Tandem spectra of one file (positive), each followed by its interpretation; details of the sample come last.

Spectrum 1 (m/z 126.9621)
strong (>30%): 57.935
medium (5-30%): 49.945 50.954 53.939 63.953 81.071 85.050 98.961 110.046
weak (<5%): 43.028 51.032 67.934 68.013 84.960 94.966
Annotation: Likely inorganic or metal-containing ion.

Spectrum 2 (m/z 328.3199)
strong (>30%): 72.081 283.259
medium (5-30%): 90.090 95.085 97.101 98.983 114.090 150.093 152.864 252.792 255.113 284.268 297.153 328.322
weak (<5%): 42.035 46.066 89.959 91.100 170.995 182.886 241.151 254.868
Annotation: Likely formula C20H41NO2 ([M+H]+, ion C20H42NO2+). This scan alone may not settle the call.
Fragment ions: 46.066 C2H8N+ | 72.081 C4H10N+ | 90.090 C4H12NO+ | 95.085 C7H11+ | 97.101 C7H13+ | 114.090 C6H12NO+ | 328.322 C20H42NO2+ (precursor)
Candidates for C20H41NO2 [M+H]+, with the chance of each: 2-(dimethylamino)ethyl hexadecanoate, CCCCCCCCCCCCCCCC(=O)OCCN(C)C: 18% | N-(4-hydroxybutyl)hexadecanamide, CCCCCCCCCCCCCCCC(=O)NCCCCO: 5% | none of these: 77%

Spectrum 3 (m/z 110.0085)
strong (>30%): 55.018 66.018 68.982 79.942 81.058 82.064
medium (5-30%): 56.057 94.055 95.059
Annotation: Neutral losses: CO2 to 66.018. No formula scored well. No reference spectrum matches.

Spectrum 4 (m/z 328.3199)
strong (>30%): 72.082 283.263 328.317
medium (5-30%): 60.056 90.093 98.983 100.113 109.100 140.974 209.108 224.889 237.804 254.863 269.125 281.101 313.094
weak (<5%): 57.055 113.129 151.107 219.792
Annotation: Best ion formula, uncertain: C20H42NO2+. This spectrum alone may not be enough to confirm it.
Fragment ions: 72.082 C4H10N+ | 283.263 C18H35O2+ loss of C2H7N | 328.317 C20H42NO2+ (precursor)
Candidates for C20H41NO2 [M+H]+, with the chance of each: 1-(dimethylamino)ethyl hexadecanoate, CCCCCCCCCCCCCCCC(=O)OC(C)N(C)C: 10% | 2-(dimethylamino)ethyl hexadecanoate, CCCCCCCCCCCCCCCC(=O)OCCN(C)C: 8% | none of these: 82%

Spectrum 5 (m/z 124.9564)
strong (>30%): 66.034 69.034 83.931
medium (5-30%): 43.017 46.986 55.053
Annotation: No formula scored well. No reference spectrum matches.

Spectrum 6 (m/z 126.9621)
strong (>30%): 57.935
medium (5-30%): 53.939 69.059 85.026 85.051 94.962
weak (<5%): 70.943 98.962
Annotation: Likely inorganic or metal-containing ion.

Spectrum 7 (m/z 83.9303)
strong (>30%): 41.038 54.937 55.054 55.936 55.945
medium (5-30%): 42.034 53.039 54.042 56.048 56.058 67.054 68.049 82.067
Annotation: Neutral losses: CO to 55.936. No formula scored well. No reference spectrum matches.

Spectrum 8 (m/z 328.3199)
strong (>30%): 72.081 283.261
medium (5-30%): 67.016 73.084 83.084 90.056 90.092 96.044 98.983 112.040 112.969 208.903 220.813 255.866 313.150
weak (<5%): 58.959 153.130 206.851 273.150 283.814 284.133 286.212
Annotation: Best ion formula, uncertain: C20H42NO2+. This spectrum alone may not be enough to confirm it.
Fragment ions: 72.081 C4H10N+ | 83.084 C6H11+ | 90.092 C4H12NO+ | 283.261 C18H35O2+ loss of C2H7N
Candidates for C20H41NO2 [M+H]+, with the chance of each: 1-(dimethylamino)ethyl hexadecanoate, CCCCCCCCCCCCCCCC(=O)OC(C)N(C)C: 10% | 2-(dimethylamino)ethyl hexadecanoate, CCCCCCCCCCCCCCCC(=O)OCCN(C)C: 8% | none of these: 82%

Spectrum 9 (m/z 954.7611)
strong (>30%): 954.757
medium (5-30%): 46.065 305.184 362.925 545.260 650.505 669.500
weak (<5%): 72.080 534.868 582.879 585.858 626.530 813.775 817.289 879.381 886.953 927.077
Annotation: Low-mass fragments fit 72.080 C4H10N+, 46.065 C2H8N+. No formula scored well. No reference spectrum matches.

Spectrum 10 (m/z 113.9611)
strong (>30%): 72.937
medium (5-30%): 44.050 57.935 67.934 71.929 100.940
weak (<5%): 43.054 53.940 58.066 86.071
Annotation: Likely inorganic or metal-containing ion.

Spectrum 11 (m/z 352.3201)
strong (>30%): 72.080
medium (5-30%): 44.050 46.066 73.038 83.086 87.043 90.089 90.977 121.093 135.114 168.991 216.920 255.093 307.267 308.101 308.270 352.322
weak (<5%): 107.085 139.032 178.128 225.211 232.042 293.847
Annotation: Best ion formula, uncertain: C22H42NO2+.
Fragment ions: 44.050 C2H6N+ | 46.066 C2H8N+ | 72.080 C4H10N+ | 83.086 C6H11+ | 87.043 C4H7O2+ | 107.085 C8H11+ | 352.322 C22H42NO2+ (precursor)
Candidates for C22H41NO2 [M+H]+, with the chance of each: N-(2-hydroxybutyl)octadeca-9,12-dienamide, CCCCCC=CCC=CCCCCCCCC(=O)NCC(O)CC: 11% | N-(1-hydroxybutan-2-yl)octadeca-9,12-dienamide, CCCCCC=CCC=CCCCCCCCC(=O)NC(CC)CO: 3% | none of these: 86%

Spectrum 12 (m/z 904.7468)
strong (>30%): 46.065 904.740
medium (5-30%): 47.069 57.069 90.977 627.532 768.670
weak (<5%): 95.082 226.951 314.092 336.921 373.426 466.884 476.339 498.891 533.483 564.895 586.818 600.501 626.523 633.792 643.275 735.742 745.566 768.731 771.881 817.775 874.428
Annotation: Low-mass fragments fit 57.069 C4H9+, 46.065 C2H8N+. No formula scored well. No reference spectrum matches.

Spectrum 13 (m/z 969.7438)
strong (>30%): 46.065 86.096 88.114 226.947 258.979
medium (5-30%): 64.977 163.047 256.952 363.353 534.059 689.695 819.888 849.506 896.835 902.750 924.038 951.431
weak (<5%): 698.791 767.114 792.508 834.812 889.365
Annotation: Low-mass fragments fit 86.096 C5H12N+, 46.065 C2H8N+. No formula scored well. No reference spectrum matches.

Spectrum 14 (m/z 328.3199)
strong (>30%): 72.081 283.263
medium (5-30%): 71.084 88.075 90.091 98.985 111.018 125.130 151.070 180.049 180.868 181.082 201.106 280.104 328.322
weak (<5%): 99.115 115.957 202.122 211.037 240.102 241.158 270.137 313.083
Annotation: Best ion formula, uncertain: C20H42NO2+. This scan alone may not settle the call.
Fragment ions: 72.081 C4H10N+ | 88.075 C4H10NO+ | 90.091 C4H12NO+ | 283.263 C18H35O2+ loss of C2H7N | 328.322 C20H42NO2+ (precursor)
Candidates for C20H41NO2 [M+H]+, with the chance of each: 2-(dimethylamino)ethyl hexadecanoate, CCCCCCCCCCCCCCCC(=O)OCCN(C)C: 31% | none of these: 69%

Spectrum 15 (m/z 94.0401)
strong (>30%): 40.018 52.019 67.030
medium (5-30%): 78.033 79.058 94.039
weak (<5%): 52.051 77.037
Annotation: Best ion formula, uncertain: C4H4N3+. This spectrum alone may not be enough to confirm it.
Fragment ions: 40.018 C2H2N+ loss of C2H2N2 | 67.030 C3H3N2+ loss of HCN | 94.039 C4H4N3+ (precursor)
Candidates for C4H3N3 [M+H]+, with the chance of each: 1H-imidazole-5-carbonitrile, N#Cc1cnc[nH]1: 6% | 2-(aminomethylidene)propanedinitrile, N#CC(C#N)=CN: 5% | none of these: 89%

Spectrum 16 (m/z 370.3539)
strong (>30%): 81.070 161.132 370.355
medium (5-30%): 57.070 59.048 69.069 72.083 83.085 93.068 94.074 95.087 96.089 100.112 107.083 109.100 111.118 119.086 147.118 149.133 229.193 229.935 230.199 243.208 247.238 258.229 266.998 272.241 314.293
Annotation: Low-mass fragments fit 149.133 C11H17+, 147.118 C11H15+, 119.086 C9H11+, 100.112 C6H14N+, 83.085 C6H11+, 81.070 C6H9+, 69.069 C5H9+, 59.048 C3H7O+, 57.070 C4H9+. No formula scored well. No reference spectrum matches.

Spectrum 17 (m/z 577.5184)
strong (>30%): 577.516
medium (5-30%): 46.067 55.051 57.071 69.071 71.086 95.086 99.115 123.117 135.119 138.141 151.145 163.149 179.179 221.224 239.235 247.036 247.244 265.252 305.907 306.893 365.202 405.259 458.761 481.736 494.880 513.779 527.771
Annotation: Best ion formula, uncertain: C37H69O4+.

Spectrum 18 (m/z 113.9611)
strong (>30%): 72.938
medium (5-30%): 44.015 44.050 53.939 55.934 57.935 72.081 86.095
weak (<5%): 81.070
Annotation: Likely inorganic or metal-containing ion.

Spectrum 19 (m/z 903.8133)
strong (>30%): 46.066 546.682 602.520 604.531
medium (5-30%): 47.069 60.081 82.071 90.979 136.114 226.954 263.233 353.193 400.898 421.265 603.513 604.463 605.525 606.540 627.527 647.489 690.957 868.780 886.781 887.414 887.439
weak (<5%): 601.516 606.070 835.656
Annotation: Neutral losses: NH3 to 886.781. Low-mass fragments fit 60.081 C3H10N+, 46.066 C2H8N+. No formula scored well. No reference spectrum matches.

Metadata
Source: Homo sapiens
Acquired on: 6545 Q-TOF LC/MS
Study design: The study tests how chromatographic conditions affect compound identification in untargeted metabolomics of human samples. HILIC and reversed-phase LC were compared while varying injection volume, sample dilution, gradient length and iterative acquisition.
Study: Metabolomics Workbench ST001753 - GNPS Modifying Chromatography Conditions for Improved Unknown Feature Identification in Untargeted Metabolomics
